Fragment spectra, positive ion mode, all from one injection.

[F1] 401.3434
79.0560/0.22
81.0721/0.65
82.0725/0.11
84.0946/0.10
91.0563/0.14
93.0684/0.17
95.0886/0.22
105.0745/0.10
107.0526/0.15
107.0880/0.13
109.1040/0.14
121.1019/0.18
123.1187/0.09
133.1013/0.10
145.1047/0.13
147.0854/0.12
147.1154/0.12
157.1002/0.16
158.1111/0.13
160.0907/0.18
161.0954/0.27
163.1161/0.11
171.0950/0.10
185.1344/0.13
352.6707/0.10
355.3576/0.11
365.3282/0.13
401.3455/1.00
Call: Tentative composition C27H45O2+. Much of the strong signal is not assigned to this ion. It comes off at 264 s.

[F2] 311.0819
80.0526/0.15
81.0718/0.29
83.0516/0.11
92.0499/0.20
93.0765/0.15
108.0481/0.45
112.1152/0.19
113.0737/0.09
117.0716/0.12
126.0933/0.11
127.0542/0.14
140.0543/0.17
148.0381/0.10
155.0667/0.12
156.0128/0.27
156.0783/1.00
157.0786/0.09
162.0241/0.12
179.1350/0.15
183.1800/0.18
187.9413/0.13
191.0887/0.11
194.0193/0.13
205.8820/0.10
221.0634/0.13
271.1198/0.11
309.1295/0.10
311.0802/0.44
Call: Tentatively Sulfadimethoxine, COc1cc(NS(=O)(=O)c2ccc(N)cc2)nc(OC)n1 (C12H14N4O4S, [M+H]+). Class: Benzene and substituted derivatives. It comes off at 245 s.
Peak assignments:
311.0802 C12H15N4O4S+ precursor
194.0193 C7H4N3O4+
156.0128 C6H6NO2S+
127.0542 C10H7+
126.0933 C7H12NO+
108.0481 C3H10NOS+
92.0499 C6H6N+
81.0718 C6H9+
Candidates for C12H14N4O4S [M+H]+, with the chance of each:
Sulfadimethoxine, COc1cc(NS(=O)(=O)c2ccc(N)cc2)nc(OC)n1: 0.58
Sulfadoxine, COc1ncnc(NS(=O)(=O)c2ccc(N)cc2)c1OC: 0.11
sulphamoprine, COc1cc(OC)nc(NS(=O)(=O)c2ccc(N)cc2)n1: 0.05
none of these: 0.26

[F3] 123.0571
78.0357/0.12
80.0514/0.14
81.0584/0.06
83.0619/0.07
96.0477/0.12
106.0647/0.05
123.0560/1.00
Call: Tentatively Nicotinamide, NC(=O)c1cccnc1 (C6H6N2O, [M+H]+). A better scan would help confirm this. It comes off at 270 s.
Peak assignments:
123.0560 C6H7N2O+ precursor
80.0514 C5H6N+
78.0357 C5H4N+
Candidates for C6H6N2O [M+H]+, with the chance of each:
Nicotinamide, NC(=O)c1cccnc1: 0.65
none of these: 0.35

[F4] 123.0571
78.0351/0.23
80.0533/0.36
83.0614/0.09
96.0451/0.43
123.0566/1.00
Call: [M+H]+ of C6H6N2O, probably Nicotinamide, NC(=O)c1cccnc1. A better scan would help confirm this. It comes off at 251 s.
Peak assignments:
123.0566 C6H7N2O+ precursor
96.0451 C5H6NO+
78.0351 C5H4N+
Candidates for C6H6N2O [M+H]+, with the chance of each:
Nicotinamide, NC(=O)c1cccnc1: 0.77
none of these: 0.23

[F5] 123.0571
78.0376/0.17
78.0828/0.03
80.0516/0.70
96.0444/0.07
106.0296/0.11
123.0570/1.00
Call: Mass differences fit NH3 to 106.0296, HNCO to 80.0516. It comes off at 267 s.

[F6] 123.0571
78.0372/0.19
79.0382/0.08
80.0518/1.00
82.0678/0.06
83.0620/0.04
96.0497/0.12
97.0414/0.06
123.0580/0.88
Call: Mass differences fit HNCO to 80.0518. Low-mass fragments fit 97.0414 C4H5N2O+. It comes off at 238 s.

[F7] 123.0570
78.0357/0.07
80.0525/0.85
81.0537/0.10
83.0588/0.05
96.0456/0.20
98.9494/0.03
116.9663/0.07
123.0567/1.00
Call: Tentative composition C6H7N2O+. A better scan would help confirm this. It comes off at 265 s.

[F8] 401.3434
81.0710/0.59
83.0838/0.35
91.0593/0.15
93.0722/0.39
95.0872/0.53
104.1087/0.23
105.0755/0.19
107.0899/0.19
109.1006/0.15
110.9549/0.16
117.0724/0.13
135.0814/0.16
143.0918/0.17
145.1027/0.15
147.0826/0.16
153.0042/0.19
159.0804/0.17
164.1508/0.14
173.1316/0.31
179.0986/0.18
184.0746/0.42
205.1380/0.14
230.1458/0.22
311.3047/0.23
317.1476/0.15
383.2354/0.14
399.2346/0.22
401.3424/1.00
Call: Low-mass fragments fit 104.1087 C5H14NO+, 95.0872 C7H11+, 83.0838 C6H11+, 81.0710 C6H9+. Possible markers: 104.1087 (choline). It comes off at 267 s.

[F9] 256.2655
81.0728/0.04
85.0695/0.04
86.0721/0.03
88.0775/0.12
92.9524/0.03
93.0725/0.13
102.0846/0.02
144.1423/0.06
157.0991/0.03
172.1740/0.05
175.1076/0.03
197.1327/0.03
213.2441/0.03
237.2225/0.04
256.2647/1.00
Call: Tentative composition C16H34NO+. A better scan would help confirm this. It comes off at 243 s.

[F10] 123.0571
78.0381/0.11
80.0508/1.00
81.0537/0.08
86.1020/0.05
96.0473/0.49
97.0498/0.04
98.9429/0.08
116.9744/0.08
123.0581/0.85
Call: Mass differences fit HNCO to 80.0508. Low-mass fragments fit 80.0508 C5H6N+. It comes off at 269 s.

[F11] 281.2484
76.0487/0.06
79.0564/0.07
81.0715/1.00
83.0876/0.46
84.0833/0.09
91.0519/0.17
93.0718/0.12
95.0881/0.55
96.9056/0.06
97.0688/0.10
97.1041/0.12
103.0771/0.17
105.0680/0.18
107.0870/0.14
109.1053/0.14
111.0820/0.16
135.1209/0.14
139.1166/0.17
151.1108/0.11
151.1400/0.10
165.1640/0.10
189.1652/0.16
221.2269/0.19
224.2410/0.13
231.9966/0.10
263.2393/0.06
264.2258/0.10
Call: Likely formula C18H32O2 ([M+H]+, ion C18H33O2+). Much of the strong signal is not assigned to this ion. It comes off at 250 s.

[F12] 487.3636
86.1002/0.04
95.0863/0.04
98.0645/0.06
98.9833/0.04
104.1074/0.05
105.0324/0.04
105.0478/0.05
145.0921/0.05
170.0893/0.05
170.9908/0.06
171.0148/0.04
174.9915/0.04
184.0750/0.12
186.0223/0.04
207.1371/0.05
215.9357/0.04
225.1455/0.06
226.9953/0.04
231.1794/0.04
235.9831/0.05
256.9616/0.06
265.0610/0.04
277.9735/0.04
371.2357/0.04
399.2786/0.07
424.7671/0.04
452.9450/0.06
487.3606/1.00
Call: Low-mass fragments fit 104.1074 C5H14NO+, 95.0863 C7H11+. Possible markers: 104.1074 (choline). It comes off at 239 s.

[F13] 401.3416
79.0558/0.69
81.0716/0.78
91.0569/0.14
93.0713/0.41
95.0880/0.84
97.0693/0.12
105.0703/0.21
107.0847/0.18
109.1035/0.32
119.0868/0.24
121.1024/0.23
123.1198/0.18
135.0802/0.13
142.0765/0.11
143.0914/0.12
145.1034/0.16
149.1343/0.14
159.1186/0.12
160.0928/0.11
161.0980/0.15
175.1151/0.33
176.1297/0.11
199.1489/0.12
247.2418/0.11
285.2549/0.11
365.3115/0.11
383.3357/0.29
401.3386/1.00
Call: Likely formula C27H44O2 ([M+H]+, ion C27H45O2+). Class: Steroids and steroid derivatives. It comes off at 265 s.
Peak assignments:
401.3386 C27H45O2+ precursor
383.3357 C27H43O+
285.2549 C21H33+
247.2418 C18H31+
199.1489 C15H19+
161.0980 C11H13O+
159.1186 C12H15+
149.1343 C11H17+
135.0802 C9H11O+
121.1024 C9H13+
119.0868 C9H11+
107.0847 C8H11+
105.0703 C8H9+
93.0713 C7H9+
81.0716 C6H9+
79.0558 C6H7+
Candidates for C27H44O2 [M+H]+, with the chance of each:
7-Oxocholesterol, CC(C)CCCC(C)C1CCC2C3C(=O)C=C4CC(O)CCC4(C)C3CCC12C: 0.32
alfacalcidol, C=C1C(=CC=C2CCCC3(C)C2CCC3C(C)CCCC(C)C)CC(O)CC1O: 0.12
5.alpha.Cholest-7-ene-3.beta.ol-6-one, CC(C)CCCC(C)C1CCC2C3=CC(=O)C4CC(O)CCC4(C)C3CCC21C: 0.10
CC(C)CCCC(C)C1CCC2C3CCC4C(O)C(=O)C=CC4(C)C3CCC12C: 0.09
CC(C)CCCC(C)C1CCC2C3CCC4CC(=O)C(=O)CC4(C)C3CCC12C: 0.04
none of these: 0.33

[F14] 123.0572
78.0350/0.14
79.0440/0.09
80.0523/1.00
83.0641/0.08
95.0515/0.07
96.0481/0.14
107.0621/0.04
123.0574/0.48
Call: Tentative composition C6H7N2O+. A better scan would help confirm this. Much of the strong signal is not assigned to this ion. It comes off at 261 s.

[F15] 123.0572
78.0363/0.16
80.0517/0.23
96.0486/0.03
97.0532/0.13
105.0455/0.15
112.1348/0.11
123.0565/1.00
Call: The ion is C6H7N2O+. A better scan would help confirm this. It comes off at 247 s.

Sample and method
Mass spectrometer: maXis
Study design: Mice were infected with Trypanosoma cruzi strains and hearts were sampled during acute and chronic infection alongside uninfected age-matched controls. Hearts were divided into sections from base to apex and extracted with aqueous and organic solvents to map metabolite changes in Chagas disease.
Run details: run type: pooled QC
Project: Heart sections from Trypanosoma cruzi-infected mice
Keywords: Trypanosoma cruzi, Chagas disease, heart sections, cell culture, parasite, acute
